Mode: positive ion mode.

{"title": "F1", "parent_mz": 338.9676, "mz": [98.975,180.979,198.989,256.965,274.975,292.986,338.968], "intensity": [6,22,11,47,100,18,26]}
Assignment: Reads as inorganic or metal-containing ion. Confidence 0.80.

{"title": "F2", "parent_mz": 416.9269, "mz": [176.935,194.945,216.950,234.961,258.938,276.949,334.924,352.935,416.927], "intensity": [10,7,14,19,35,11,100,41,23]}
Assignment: Reads as inorganic or metal-containing ion. Confidence 0.80.

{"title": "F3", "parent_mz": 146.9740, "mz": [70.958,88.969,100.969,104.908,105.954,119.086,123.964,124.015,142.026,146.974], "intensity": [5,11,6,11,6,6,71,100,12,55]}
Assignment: Reads as inorganic or metal-containing ion. Confidence 0.80.

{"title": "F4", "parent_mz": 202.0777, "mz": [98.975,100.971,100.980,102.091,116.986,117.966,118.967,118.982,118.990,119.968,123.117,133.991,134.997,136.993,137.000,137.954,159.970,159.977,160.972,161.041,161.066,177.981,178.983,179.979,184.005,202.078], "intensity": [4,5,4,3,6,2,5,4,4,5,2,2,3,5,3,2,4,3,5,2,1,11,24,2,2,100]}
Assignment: By mass alone: 123.117 C9H15+. No confident formula. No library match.

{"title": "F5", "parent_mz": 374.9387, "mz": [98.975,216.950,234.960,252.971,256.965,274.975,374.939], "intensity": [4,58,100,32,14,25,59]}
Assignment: Reads as inorganic or metal-containing ion. Confidence 0.80.

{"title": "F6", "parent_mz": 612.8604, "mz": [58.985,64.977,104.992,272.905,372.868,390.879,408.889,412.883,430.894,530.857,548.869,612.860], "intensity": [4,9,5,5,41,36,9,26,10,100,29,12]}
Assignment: Reads as inorganic or metal-containing ion. Confidence 0.80.

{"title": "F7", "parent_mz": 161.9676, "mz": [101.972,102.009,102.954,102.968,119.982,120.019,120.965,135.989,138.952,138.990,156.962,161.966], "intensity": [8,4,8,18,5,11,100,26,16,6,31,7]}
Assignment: Reads as inorganic or metal-containing ion. Confidence 0.80.

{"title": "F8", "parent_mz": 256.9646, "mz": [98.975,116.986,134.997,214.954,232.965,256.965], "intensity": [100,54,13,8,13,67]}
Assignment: Reads as inorganic or metal-containing ion. Confidence 0.80.

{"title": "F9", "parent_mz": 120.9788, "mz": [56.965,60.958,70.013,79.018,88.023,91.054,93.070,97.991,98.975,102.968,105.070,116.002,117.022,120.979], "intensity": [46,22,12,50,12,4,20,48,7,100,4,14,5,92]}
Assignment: Mass differences fit H2O to 102.968, C2H4O2 to 60.958. No confident formula. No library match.

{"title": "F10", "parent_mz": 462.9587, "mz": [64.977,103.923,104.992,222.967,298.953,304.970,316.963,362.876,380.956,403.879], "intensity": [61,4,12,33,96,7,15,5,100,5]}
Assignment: Reads as inorganic or metal-containing ion. Confidence 0.80.

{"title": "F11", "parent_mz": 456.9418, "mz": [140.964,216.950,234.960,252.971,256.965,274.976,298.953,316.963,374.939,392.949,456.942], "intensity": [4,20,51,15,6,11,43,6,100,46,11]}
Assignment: Reads as inorganic or metal-containing ion. Confidence 0.80.

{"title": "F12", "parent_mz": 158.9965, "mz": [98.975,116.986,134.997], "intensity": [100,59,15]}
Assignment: Reads as inorganic or metal-containing ion. Confidence 0.80.

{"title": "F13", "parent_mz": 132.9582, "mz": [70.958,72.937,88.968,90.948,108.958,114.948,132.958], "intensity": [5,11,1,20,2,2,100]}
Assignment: Reads as inorganic or metal-containing ion. Confidence 0.80.

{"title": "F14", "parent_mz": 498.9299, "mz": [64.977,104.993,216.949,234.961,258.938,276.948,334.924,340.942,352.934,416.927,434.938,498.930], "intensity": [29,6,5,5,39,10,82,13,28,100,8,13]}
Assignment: Reads as inorganic or metal-containing ion. Confidence 0.80.

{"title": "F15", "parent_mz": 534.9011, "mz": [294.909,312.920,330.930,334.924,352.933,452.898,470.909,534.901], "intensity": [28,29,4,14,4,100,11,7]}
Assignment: Reads as inorganic or metal-containing ion. Confidence 0.80.
